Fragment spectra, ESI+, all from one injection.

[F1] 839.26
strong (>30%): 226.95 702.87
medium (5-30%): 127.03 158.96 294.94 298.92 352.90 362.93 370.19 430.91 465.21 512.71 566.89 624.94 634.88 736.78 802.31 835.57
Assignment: Tentative composition C38H47O21+. This spectrum alone may not be enough to confirm it. Retention time: 10.9 min.

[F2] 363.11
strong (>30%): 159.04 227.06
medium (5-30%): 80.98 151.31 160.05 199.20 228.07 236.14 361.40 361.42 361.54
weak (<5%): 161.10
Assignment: Tentative composition C25H15O3+. May be an in-source fragment. Retention time: 12.5 min.

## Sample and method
Organism: Cyanobacteria
MS platform: maXis
Study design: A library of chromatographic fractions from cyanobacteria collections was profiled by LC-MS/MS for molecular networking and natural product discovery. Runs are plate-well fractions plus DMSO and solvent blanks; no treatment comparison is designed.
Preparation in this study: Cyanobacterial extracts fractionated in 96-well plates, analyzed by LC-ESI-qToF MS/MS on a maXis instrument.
Method: LC-ESI-qToF MS/MS, maXis
Project: Cyanobacteria
Accession: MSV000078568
